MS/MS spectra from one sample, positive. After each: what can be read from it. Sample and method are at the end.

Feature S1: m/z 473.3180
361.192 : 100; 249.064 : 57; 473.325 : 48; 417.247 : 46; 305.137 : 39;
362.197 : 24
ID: Composition C29H46O3P+; not identified further. A better scan would help confirm this. Much of the strong signal is not assigned to this ion. Retention 8.4 min.

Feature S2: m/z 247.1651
124.087 : 100 "C6H10N3+"; 247.165 : 18 "C12H19N6+ precursor"; 148.089 : 10; 165.111 : 6; 189.110 : 3;
103.059 : 2; 89.115 : 2; 105.081 : 2
ID: Best ion formula, uncertain: C12H19N6+. A better scan would help confirm this. Confidence 0.89. Retention 8.5 min.

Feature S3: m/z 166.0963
166.097 : 100 "C8H12N3O+ precursor"; 124.087 : 67 "C6H10N3+ (loss of C2H2O)"; 125.084 : 9; 103.945 : 5; 121.080 : 5;
85.044 : 3; 149.087 : 3; 149.070 : 2; 148.087 : 2
ID: C8H12N3O+; most likely C8H11N3O as [M+H]+. No structure assigned. Confidence 0.85. Retention 8.6 min.
Structure candidates for C8H11N3O [M+H]+, most likely first: CC(=O)Nc1ccc(C)c(N)n1 (in silico): 8%; CC(=O)Nc1cc(C)cc(N)n1 (in silico): 4%; CC(=O)Nc1nc(N)ccc1C (in silico): 3%; none of these: 85%

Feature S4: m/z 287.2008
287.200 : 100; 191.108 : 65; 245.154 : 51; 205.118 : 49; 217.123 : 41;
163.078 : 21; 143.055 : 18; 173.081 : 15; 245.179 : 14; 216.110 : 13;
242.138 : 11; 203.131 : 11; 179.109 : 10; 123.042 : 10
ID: Best ion formula, uncertain: C19H27O2+. Possibly formed in the source. Retention 8.6 min.

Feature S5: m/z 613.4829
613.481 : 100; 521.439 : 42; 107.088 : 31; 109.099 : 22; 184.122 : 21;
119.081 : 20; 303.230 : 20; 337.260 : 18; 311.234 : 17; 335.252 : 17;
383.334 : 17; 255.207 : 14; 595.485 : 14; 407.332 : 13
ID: Composition C39H65O5+; not identified further. A better scan would help confirm this. Retention 8.7 min.

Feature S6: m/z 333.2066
287.200 : 100 "C19H27O2+ (loss of CH2O2)"; 245.154 : 55 "C16H21O2+ (loss of C4H8O2)"; 191.115 : 28; 175.074 : 16 "C11H11O2+"; 149.059 : 15 "C9H9O2+";
217.125 : 13; 205.125 : 12; 163.075 : 9 "C10H11O2+"; 157.060 : 6; 268.228 : 5;
227.151 : 4; 244.753 : 4; 218.132 : 4; 187.103 : 3
ID: [M+H]+ of C20H28O4; a weak lead is Carnosic acid, CC(C)c1cc2c(c(O)c1O)C1(C(=O)O)CCCC(C)(C)C1CC2 or something close to it. A better scan would help confirm this. Confidence 0.53. Retention 8.7 min.
Structure candidates for C20H28O4 [M+H]+, most likely first: Carnosic acid, CC(C)c1cc2c(c(O)c1O)C1(C(=O)O)CCCC(C)(C)C1CC2: 27%; CC(C)c1cc(O)c2c(c1O)CCC1C(C)(C)CCCC21C(=O)O: 4%; none of these: 69%

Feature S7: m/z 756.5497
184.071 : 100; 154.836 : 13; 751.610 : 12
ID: Best ion formula, uncertain: C42H79NO8P+. A better scan would help confirm this. Retention 8.7 min.

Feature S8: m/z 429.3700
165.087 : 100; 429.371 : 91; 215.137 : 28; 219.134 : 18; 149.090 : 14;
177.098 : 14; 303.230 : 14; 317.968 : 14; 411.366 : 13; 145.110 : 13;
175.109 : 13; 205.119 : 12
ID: Best ion formula, uncertain: C29H49O2+. A better scan would help confirm this. Much of the strong signal is not assigned to this ion. Retention 9.0 min.

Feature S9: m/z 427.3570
165.091 : 100 "C10H13O2+"; 427.358 : 73 "C29H47O2+ precursor"; 205.120 : 18; 125.134 : 12; 177.094 : 10;
119.091 : 7; 168.040 : 5; 189.086 : 5; 233.150 : 5; 203.111 : 5;
359.307 : 5; 163.072 : 4; 111.128 : 4; 172.089 : 4
ID: Best ion formula, uncertain: C29H47O2+. This ion alone may not settle the call. Confidence 0.76. Retention 9.2 min.

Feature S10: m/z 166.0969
166.098 : 100 "C8H12N3O+ precursor"; 124.087 : 44 "C6H10N3+ (loss of C2H2O)"; 125.082 : 11; 149.068 : 3; 149.098 : 3;
123.077 : 2; 107.059 : 2 "C6H7N2+ (loss of C2H5NO)"; 120.052 : 2; 115.975 : 2; 148.048 : 1;
96.080 : 1
ID: C8H12N3O+; most likely C8H11N3O as [M+H]+. No structure assigned. Confidence 0.85. Retention 9.2 min.
Structure candidates for C8H11N3O [M+H]+, most likely first: N-(2,5-dimethylpyrimidin-4-yl)acetamide, CC(=O)Nc1nc(C)ncc1C (in silico): 9%; CC(=O)Nc1cnc(C)nc1C (in silico): 4%; CC(=O)Nc1nc(C)cnc1C (in silico): 4%; none of these: 83%

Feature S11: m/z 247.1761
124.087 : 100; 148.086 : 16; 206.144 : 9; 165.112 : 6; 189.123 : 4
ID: Candidate ion formulas, none certain: C10H23N4O3+, score 0.24. Retention 9.4 min.

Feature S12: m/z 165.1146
165.113 : 100 "C8H13N4+ precursor"; 124.087 : 44 "C6H10N3+ (loss of C2H3N)"; 148.097 : 12; 107.059 : 7 "C6H7N2+ (loss of C2H6N2)"; 125.854 : 2
ID: Best ion formula, uncertain: C8H13N4+. A better scan would help confirm this. Confidence 0.74. Retention 9.5 min.

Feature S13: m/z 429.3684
429.373 : 100 "C29H49O2+ precursor"; 165.090 : 27 "C10H13O2+"; 191.107 : 12 "C12H15O2+"; 411.339 : 10; 163.108 : 9;
331.254 : 8; 373.301 : 8; 175.110 : 7 "C12H15O+"; 205.124 : 6 "C13H17O2+"; 317.247 : 5 "C21H33O2+";
139.076 : 5 "C8H11O2+"; 177.086 : 5; 187.113 : 5; 219.139 : 5 "C14H19O2+"
ID: Composition C29H49O2+; not identified further. A better scan would help confirm this. Confidence 0.92. Retention 9.6 min.

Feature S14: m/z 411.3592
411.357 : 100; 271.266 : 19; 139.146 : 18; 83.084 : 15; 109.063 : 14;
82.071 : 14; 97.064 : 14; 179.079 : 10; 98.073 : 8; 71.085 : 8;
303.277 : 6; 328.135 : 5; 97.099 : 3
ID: Low-mass fragments fit 83.084 C6H11+, 71.085 C5H11+. Retention 9.6 min.

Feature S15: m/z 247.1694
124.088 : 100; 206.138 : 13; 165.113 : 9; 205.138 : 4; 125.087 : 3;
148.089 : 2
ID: Best ion formula, uncertain: C16H23O2+. Confidence 0.54. Retention 9.7 min.

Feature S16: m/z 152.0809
152.081 : 100 "C7H10N3O+ precursor"; 110.072 : 56 "C5H8N3+ (loss of C2H2O)"; 70.066 : 25 "C4H8N+ (loss of C3H2N2O)"; 111.067 : 21
ID: Best ion formula, uncertain: C7H10N3O+. Confidence 0.68. Retention 9.7 min.

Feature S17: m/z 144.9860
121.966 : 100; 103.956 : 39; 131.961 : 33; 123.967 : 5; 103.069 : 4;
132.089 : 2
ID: Likely inorganic or metal-containing ion. A better scan would help confirm this. Confidence 0.54. Retention 10.0 min.

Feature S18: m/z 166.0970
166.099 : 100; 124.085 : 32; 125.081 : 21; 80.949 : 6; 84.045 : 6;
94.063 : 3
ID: Composition C8H12N3O+; not identified further. A better scan would help confirm this. Retention 10.2 min.

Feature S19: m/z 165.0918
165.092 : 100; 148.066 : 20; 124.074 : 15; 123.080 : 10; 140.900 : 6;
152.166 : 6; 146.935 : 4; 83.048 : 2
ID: Losses from the precursor: NH3 to 148.066, C2H2O to 123.080. Retention 10.4 min.

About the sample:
Sample origin: Rosmarinus officinalis
Mass spectrometer: Maxis II qTOF
Run details: material: flower; setting: plant zone 4; method: Maxis II qTOF
Dataset: Rosmarinus officinalis - Rosemary plant - 3D molecular cartography
MassIVE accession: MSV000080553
